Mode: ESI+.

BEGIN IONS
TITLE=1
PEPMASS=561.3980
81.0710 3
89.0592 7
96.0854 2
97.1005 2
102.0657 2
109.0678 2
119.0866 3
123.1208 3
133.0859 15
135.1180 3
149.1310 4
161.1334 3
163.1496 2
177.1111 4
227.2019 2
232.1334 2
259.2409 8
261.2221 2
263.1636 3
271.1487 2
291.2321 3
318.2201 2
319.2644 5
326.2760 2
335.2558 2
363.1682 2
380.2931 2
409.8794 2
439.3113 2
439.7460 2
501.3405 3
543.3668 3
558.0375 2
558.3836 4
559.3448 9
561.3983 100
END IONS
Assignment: Ion formula probably C28H58NaO9+. A better scan would help confirm this. Eluted at 6.6 min.

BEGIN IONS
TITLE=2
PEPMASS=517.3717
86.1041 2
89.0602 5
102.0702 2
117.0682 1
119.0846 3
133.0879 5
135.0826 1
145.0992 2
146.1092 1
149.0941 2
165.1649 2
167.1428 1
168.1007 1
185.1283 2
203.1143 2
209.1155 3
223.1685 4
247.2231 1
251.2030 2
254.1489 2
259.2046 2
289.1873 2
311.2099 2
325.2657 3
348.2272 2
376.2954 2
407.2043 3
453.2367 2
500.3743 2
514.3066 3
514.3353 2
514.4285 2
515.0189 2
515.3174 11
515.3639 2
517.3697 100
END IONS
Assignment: Ion formula probably C28H53O8+. A better scan would help confirm this. Eluted at 6.7 min.

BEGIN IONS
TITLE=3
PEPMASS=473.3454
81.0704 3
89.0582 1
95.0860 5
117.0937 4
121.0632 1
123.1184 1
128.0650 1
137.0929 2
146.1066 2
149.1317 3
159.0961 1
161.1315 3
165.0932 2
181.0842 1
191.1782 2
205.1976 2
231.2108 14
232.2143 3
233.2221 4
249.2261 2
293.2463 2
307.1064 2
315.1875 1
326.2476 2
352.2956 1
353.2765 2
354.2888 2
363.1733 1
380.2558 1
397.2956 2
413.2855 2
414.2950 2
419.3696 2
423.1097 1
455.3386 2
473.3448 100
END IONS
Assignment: Ion formula probably C24H50NaO7+. Another ion of the same compound would help confirm this. Eluted at 6.7 min.
Peak formulas, by exact mass: 81.0704 C6H9+; 95.0860 C7H11+; 137.0929 C7H14NaO+; 149.1317 C11H17+; 161.1315 C12H17+; 191.1782 C14H23+; 231.2108 C17H27+; 293.2463 C17H34NaO2+ loss of C7H16O5; 413.2855 C21H42NaO6+ loss of C3H8O; 473.3448 precursor

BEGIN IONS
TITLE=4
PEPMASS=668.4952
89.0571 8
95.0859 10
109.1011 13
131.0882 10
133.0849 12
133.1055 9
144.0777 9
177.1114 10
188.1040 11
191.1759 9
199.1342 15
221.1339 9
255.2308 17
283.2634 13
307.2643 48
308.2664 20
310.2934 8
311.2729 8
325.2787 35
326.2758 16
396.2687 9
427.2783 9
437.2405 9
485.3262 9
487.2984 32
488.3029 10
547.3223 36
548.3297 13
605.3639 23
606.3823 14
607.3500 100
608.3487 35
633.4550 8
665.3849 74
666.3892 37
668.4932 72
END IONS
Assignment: Low-mass fragments fit 109.1011 C8H13+, 95.0859 C7H11+. No confident formula. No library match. Eluted at 6.7 min.

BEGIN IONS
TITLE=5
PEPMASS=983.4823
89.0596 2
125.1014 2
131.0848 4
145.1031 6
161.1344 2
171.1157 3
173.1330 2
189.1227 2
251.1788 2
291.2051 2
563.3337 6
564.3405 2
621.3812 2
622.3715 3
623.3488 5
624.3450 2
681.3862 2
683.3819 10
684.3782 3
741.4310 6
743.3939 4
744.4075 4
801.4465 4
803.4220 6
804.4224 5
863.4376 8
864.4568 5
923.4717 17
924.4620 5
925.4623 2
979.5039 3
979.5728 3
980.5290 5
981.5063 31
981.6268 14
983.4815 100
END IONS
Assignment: Ion formula probably C47H76NaO20+. A better scan would help confirm this. Eluted at 6.7 min.

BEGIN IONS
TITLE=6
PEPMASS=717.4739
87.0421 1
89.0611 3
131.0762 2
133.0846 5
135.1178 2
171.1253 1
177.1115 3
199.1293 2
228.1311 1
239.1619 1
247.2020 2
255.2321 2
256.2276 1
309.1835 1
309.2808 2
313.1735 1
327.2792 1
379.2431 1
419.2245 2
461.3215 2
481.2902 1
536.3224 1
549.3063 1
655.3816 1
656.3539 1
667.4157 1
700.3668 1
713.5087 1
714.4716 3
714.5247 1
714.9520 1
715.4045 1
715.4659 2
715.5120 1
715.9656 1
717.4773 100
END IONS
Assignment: Ion formula probably C38H69O12+. A better scan would help confirm this. Eluted at 6.7 min.

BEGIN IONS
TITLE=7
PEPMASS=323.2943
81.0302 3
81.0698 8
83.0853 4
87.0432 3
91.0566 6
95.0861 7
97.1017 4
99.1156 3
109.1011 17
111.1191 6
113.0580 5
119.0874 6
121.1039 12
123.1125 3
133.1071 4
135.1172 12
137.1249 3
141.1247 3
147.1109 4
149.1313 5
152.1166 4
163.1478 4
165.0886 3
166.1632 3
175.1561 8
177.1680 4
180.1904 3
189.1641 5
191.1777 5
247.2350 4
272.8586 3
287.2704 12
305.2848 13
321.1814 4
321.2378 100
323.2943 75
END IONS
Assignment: The ion is C21H39O2+. A better scan would help confirm this. Eluted at 6.7 min.

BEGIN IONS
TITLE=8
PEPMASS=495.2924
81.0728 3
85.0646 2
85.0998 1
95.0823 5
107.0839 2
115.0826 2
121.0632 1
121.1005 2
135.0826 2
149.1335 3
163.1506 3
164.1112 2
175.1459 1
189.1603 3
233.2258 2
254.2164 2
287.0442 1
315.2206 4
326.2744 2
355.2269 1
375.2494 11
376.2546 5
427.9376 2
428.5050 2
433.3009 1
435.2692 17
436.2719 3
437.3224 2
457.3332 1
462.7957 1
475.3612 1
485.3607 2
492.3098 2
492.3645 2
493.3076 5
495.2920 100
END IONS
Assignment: Ion formula probably C25H44NaO8+. Eluted at 6.7 min.
Peak formulas, by exact mass: 85.0646 C5H9O+; 121.1005 C9H13+; 233.2258 C17H29+; 355.2269 C23H31O3+ loss of C2H13NaO5; 375.2494 C21H36NaO4+ loss of C4H8O4; 435.2692 C23H40NaO6+ loss of C2H4O2; 495.2920 precursor

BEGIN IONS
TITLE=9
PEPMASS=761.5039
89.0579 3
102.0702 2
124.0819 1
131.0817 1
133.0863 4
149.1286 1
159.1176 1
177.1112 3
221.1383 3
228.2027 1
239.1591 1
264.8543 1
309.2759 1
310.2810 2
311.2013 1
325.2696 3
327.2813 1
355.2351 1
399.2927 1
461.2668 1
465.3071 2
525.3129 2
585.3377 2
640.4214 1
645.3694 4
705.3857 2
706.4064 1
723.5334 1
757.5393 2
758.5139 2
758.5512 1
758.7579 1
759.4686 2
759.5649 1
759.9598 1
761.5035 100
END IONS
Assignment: Ion formula probably C40H73O13+. Eluted at 6.7 min.

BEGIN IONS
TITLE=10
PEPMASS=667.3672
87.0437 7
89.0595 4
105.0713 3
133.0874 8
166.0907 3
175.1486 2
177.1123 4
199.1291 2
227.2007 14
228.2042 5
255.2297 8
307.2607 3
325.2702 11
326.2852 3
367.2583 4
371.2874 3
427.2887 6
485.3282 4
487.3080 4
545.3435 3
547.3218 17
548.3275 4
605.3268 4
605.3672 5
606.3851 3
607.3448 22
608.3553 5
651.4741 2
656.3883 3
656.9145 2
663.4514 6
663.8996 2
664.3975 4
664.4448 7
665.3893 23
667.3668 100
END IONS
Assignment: Precursor loses C2H4O2 to 607.3448. Low-mass fragments fit 89.0595 C4H9O2+, 87.0437 C4H7O2+. Possible markers: 89.0595 (polyethylene glycol unit). No confident formula. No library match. Eluted at 6.7 min.

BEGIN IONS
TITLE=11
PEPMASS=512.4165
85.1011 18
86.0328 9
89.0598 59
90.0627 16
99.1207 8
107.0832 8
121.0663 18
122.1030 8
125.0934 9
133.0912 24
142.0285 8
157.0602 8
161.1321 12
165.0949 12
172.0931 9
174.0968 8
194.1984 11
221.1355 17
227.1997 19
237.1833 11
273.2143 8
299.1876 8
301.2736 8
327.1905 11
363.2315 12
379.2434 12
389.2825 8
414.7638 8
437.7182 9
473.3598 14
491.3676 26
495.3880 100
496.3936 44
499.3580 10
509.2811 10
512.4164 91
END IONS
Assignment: The ion is C26H58NO8+. A better scan would help confirm this. Eluted at 6.6 min.

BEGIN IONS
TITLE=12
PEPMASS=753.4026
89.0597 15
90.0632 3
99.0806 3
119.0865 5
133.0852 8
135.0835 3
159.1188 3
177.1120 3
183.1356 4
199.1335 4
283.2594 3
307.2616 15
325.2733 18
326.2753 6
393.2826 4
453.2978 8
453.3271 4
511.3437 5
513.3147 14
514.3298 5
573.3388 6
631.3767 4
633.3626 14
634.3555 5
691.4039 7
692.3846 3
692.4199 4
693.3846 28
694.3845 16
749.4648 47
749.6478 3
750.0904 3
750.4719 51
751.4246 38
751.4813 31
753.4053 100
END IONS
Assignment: Precursor loses C6H12O6 to 573.3388. Low-mass fragments fit 99.0806 C6H11O+, 89.0597 C4H9O2+. Possible markers: 89.0597 (polyethylene glycol unit). No confident formula. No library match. Eluted at 6.7 min.

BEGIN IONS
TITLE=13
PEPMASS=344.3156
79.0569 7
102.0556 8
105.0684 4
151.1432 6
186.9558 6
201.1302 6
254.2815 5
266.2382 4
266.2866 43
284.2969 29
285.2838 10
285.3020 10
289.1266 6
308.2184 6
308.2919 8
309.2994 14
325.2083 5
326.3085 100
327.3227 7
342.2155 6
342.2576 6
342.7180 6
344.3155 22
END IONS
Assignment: The ion is C20H42NO3+. A better scan would help confirm this. Eluted at 6.6 min.

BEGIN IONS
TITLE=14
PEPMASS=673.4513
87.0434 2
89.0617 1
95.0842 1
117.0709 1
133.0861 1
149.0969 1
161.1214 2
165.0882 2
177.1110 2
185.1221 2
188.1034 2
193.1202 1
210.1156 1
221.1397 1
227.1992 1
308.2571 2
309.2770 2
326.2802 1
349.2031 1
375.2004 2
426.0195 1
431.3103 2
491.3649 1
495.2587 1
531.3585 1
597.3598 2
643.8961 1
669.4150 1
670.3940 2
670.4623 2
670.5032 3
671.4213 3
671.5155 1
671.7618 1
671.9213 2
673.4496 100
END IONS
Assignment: Ion formula probably C36H65O11+. A better scan would help confirm this. Eluted at 6.7 min.

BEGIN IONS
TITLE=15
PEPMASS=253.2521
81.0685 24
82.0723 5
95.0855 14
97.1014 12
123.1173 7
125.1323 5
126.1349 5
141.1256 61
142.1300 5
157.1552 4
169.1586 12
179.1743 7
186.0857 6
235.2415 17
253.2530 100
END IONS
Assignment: The ion is C17H33O+. A better scan would help confirm this. Eluted at 6.7 min.

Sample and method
Species: Homo sapiens
Mass spectrometer: maXis
Study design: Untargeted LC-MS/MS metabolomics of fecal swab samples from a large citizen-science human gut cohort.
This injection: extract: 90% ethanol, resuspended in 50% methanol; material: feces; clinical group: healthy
Study: AmericanGut3K dataset
Tags: Fecal
Repository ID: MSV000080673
